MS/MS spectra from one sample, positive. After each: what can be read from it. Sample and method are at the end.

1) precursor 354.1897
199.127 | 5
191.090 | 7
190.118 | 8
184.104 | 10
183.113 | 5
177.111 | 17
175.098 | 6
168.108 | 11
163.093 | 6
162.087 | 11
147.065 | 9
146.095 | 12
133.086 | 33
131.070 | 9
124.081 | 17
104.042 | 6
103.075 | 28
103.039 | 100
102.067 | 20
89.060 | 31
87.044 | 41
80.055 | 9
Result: Ion formula probably C18H28NO6+. This scan alone may not settle the call. Eluted at 3.3 min.
Ranked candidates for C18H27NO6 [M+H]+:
- CCC(C)C(NC(=O)CC1CCC(=O)C1CC=CCC(=O)O)C(=O)O 12%
- other 88%

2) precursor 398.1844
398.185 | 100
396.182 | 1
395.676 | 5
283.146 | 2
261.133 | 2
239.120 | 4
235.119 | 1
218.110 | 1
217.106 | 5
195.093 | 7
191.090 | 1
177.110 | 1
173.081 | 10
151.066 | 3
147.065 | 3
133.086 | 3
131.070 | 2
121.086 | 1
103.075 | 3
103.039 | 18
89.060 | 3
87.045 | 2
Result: Probably not a sample metabolite as such: magnesium adduct ion, MgC18H32NO5S+. Eluted at 3.4 min.

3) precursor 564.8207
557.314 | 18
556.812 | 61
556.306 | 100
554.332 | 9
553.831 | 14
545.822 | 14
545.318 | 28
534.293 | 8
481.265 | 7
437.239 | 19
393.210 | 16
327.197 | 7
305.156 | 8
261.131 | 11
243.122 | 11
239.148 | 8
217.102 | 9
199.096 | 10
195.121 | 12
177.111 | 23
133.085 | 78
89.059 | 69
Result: Low-mass fragments fit 89.059 C4H9O2+. Commonly read as 89.059 (polyethylene glycol unit), though other structures fit. Eluted at 3.4 min.

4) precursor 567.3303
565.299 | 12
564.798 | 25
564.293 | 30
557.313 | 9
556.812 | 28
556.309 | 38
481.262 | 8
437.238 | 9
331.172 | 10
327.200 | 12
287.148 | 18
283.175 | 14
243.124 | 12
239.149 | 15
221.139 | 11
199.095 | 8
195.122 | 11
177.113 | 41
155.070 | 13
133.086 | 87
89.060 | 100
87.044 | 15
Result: Low-mass fragments fit 155.070 C8H11O3+, 89.060 C4H9O2+, 87.044 C4H7O2+. Commonly read as 89.060 (polyethylene glycol unit), though other structures fit. Ranked ion formulas (unconfirmed): C27H52O10P+ (score 0.09, explains 66%). Eluted at 3.5 min.

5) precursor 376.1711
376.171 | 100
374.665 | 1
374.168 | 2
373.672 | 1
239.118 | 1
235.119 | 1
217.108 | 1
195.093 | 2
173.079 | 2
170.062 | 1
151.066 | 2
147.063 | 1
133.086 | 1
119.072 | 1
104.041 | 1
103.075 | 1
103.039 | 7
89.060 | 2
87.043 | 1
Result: Low-mass fragments fit 103.039 C4H7O3+, 89.060 C4H9O2+, 87.043 C4H7O2+. Commonly read as 89.060 (polyethylene glycol unit), though other structures fit. Eluted at 3.3 min.

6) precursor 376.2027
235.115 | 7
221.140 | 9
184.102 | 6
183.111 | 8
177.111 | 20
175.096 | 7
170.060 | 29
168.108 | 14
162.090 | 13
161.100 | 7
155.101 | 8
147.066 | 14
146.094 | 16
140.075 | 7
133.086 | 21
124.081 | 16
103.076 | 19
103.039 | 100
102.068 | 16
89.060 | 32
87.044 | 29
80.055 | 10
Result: Probably not a sample metabolite as such: magnesium adduct ion, MgC13H33N2O7Na+. Eluted at 3.4 min.

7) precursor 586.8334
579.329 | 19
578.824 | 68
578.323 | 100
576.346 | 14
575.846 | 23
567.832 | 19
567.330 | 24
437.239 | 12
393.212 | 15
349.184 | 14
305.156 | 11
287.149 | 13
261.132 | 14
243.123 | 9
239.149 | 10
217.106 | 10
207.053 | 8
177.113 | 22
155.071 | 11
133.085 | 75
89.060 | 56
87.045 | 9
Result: Low-mass fragments fit 155.071 C8H11O3+, 89.060 C4H9O2+. Commonly read as 89.060 (polyethylene glycol unit), though other structures fit. Eluted at 3.5 min.

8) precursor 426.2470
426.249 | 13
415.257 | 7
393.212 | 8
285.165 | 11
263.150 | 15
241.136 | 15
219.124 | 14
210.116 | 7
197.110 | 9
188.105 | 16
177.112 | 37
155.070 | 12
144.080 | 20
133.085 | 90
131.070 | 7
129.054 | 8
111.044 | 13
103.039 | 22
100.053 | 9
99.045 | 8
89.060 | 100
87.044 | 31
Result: Low-mass fragments fit 144.080 C10H10N+, 103.039 C4H7O3+, 89.060 C4H9O2+, 87.044 C4H7O2+. Commonly read as 89.060 (polyethylene glycol unit), though other structures fit. Eluted at 3.4 min.

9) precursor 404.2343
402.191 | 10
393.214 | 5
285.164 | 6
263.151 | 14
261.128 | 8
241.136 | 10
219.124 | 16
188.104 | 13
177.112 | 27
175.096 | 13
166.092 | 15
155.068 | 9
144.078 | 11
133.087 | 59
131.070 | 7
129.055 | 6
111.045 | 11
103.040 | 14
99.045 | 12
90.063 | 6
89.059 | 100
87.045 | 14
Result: Low-mass fragments fit 131.070 C6H11O3+, 129.055 C6H9O3+, 111.045 C6H7O2+, 89.059 C4H9O2+, 87.045 C4H7O2+. Commonly read as 89.059 (polyethylene glycol unit), though other structures fit. Eluted at 3.3 min.

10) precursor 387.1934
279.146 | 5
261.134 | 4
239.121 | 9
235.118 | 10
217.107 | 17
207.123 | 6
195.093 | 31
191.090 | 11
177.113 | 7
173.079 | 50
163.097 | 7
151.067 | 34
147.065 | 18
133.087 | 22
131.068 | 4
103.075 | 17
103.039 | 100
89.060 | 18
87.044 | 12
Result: Probably not a sample metabolite as such: magnesium adduct ion, MgC17H33NO5S+. Eluted at 3.4 min.

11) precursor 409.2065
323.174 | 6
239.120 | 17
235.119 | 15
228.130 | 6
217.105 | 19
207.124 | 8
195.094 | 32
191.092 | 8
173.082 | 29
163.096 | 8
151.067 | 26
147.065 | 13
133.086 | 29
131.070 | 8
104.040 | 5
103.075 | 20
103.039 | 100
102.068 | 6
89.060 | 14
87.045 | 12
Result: Fragments: 103.075 C5H11O2+, 103.039 C4H7O3+. Ion formula probably C18H33O10+. Eluted at 3.4 min.

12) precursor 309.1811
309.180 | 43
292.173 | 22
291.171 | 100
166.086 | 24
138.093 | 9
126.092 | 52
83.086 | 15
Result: Losses from the precursor: H2O to 291.171. Likely formula C16H24N2O4 ([M+H]+, ion C16H25N2O4+). This scan alone may not settle the call. Eluted at 3.3 min.

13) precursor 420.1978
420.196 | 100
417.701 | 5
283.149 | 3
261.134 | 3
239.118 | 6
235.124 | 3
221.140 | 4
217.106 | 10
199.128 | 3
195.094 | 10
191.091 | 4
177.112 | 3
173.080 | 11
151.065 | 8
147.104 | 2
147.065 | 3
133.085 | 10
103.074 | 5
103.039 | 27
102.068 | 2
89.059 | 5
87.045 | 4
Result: Probably not a sample metabolite as such: magnesium adduct ion, MgC16H33N4O5Cl+. Eluted at 3.4 min.

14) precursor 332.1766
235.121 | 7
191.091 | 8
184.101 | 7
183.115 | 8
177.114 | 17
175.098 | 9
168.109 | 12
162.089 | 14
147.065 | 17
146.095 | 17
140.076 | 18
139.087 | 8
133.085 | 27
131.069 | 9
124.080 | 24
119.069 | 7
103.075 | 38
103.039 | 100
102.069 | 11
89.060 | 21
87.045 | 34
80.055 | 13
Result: Low-mass fragments fit 146.095 C10H12N+, 139.087 C7H11N2O+, 119.069 C5H11O3+, 103.075 C5H11O2+, 103.039 C4H7O3+, 89.060 C4H9O2+, 87.045 C4H7O2+. Commonly read as 89.060 (polyethylene glycol unit), though other structures fit. Eluted at 3.3 min.

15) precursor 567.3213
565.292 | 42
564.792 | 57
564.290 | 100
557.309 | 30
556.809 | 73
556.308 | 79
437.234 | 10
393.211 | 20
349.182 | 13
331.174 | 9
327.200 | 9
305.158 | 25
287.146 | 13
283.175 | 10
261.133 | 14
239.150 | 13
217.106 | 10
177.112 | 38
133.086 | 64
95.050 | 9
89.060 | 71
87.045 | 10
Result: Low-mass fragments fit 95.050 C6H7O+, 89.060 C4H9O2+. Commonly read as 89.060 (polyethylene glycol unit), though other structures fit. Eluted at 3.4 min.

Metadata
Organism: Homo sapiens
Instrument: maXis impact HD
Method: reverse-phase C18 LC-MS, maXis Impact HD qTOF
Material: stool (fecal swab)
Extract: 90% ethanol-water
Dataset: American Gut Phase 1 - Metabolomics
Tags: human, stool, fecal, metabolome
MassIVE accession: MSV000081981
